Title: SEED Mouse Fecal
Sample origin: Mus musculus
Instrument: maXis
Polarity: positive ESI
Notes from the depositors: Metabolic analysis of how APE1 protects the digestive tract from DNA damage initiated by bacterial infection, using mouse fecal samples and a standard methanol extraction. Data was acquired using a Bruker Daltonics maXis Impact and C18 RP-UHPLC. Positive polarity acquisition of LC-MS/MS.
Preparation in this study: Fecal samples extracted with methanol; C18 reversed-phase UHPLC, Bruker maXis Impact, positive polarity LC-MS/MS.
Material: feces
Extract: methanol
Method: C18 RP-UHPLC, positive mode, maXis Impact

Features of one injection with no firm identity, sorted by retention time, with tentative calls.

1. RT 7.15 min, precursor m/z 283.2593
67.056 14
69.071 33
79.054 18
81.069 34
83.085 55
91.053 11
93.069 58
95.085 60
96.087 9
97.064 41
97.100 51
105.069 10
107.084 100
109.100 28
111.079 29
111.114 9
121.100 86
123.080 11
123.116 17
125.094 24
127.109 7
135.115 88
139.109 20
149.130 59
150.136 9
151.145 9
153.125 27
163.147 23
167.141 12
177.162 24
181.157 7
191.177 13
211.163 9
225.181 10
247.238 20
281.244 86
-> Neutral losses: 2 H2O to 247.238. Fragment formulas: 135.115 C10H15+, 121.100 C9H13+, 107.084 C8H11+, 95.085 C7H11+. Ion formula C18H35O2+; adduct and structure open. Likely class: Fatty Acyls. Estimated probability 1.00.

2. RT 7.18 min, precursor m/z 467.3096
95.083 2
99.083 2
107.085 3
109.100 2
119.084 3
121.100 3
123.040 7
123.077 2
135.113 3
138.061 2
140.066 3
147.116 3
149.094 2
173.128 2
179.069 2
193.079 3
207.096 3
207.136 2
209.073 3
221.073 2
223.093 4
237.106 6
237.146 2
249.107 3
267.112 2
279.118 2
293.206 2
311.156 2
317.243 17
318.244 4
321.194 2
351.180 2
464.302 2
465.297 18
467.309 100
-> Ion formula probably C28H44NaO4+. Another ion of the same compound would help confirm this. Estimated probability 0.73.

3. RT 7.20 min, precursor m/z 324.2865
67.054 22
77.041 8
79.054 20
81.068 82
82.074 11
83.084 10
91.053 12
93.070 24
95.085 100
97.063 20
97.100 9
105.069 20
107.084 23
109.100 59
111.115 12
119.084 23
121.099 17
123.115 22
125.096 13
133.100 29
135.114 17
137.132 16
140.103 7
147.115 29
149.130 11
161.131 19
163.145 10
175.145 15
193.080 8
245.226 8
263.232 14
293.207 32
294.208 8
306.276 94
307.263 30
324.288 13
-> Neutral losses: H2O to 306.276. Fragment formulas: 306.276 C20H36NO+, 109.100 C8H13+, 95.085 C7H11+, 81.068 C6H9+. C20H38NO2+; most likely C20H37NO2 as [M+H]+. No structure assigned. Estimated probability 0.97.

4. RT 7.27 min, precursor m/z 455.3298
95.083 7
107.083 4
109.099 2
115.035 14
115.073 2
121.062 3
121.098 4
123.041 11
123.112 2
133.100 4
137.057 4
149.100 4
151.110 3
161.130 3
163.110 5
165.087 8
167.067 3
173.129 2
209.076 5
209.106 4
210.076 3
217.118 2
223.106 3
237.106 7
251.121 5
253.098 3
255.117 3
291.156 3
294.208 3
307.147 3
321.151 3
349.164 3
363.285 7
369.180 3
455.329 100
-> Ion formula probably C24H48NaO6+. A better scan would help confirm this. Estimated probability 0.74.

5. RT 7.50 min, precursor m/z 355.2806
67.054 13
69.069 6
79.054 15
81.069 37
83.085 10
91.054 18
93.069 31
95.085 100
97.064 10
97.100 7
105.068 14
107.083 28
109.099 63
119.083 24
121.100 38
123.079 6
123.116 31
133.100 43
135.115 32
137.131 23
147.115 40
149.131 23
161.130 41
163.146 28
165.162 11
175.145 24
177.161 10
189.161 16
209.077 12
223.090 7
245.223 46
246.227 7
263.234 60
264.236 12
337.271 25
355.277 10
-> Assigned ions: 263.234 C18H31O+, 245.223 C18H29+, 109.099 C8H13+, 95.085 C7H11+. C21H39O4+; most likely C21H38O4 as [M+H]+. No structure assigned. Estimated probability 0.95.

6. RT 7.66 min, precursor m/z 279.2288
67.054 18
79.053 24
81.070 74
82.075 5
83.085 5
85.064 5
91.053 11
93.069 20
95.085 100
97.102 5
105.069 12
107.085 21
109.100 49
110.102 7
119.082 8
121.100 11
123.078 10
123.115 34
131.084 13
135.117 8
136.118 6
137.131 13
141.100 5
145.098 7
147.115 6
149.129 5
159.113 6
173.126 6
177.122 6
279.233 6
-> Ion formula probably C18H31O2+. A better scan would help confirm this. Estimated probability 0.84.

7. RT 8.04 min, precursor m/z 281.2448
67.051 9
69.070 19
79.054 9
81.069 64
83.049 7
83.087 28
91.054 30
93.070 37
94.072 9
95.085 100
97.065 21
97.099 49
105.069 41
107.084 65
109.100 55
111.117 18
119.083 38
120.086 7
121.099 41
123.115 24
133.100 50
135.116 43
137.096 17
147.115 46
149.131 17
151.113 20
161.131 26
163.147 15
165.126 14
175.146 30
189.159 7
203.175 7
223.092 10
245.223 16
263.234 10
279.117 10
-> Neutral losses: H2O to 263.234, 2 H2O to 245.223. Ion formula probably C18H33O2+. A better scan would help confirm this. Estimated probability 0.83.

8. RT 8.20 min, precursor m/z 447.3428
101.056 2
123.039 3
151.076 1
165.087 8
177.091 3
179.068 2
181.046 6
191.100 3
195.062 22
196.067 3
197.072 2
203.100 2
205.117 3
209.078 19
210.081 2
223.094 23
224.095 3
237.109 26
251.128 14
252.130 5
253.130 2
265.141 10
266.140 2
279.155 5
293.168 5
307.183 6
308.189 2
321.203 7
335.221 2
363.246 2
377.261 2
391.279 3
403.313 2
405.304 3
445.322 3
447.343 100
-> Ion formula probably C26H48NaO4+. A better scan would help confirm this. Estimated probability 0.80.
Chance of each structure for C26H48O4 [M+Na]+: DINCH, CC(C)CCCCCCOC(=O)C1CCCCC1C(=O)OCCCCCCC(C)C, p=0.17; not listed, p=0.83

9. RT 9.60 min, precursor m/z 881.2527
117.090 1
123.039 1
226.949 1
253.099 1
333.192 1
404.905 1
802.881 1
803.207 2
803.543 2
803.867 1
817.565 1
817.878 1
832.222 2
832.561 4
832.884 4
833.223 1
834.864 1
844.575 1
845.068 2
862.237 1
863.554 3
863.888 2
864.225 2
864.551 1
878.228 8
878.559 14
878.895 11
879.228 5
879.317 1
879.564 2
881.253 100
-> Neutral losses: NH3 to 864.225, C6H6 to 803.207.

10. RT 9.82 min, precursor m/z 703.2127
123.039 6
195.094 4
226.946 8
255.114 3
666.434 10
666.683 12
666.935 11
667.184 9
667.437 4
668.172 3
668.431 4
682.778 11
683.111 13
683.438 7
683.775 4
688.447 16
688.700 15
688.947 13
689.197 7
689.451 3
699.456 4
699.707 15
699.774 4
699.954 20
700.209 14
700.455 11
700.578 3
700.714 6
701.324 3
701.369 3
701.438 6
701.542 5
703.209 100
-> Neutral losses: H2O + NH3 to 668.172, 2 H2O to 667.184.

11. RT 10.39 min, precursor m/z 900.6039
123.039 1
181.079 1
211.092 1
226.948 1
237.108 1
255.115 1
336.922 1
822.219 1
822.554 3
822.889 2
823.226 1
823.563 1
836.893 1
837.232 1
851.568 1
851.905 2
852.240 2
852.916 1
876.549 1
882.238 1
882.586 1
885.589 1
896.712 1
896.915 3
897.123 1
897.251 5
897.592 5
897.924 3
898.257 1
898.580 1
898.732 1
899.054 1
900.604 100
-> Neutral losses: H2O to 882.586, C6H6 to 822.554.

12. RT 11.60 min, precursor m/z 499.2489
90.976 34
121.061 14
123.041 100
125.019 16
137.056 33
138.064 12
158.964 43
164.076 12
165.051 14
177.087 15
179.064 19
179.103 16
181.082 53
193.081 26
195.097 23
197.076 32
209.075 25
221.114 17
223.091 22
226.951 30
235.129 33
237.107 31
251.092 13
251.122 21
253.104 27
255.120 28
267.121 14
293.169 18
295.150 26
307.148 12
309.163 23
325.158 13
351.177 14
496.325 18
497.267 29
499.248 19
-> Fragments: 197.076 C8H14NaO4+, 181.082 C8H14NaO3+, 137.056 C6H10NaO2+, 123.041 C5H8NaO2+. Ion formula probably C23H40NaO10+. Estimated probability 0.75.

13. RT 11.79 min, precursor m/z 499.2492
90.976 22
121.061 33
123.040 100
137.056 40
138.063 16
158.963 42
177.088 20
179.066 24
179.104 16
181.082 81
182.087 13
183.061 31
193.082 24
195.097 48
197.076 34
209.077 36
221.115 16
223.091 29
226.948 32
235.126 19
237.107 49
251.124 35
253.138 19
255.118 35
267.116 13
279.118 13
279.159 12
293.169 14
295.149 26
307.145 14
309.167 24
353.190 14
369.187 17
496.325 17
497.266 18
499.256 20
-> Neutral losses: C6H10O4 to 353.190. Ion formula probably C23H40NaO10+. A better scan would help confirm this. Estimated probability 0.71.

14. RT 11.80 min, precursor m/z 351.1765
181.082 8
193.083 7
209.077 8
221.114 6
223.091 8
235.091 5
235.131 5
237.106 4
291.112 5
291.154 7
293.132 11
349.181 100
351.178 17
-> Ion formula probably C17H28NaO6+. The call may need more than this one scan. Some main peaks are unassigned, so the spectrum may be mixed.

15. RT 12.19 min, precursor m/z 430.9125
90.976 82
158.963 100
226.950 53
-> Likely inorganic or metal-containing ion. Estimated probability 0.80.

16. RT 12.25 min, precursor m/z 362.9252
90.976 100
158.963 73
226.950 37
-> Likely inorganic or metal-containing ion. Estimated probability 0.80.
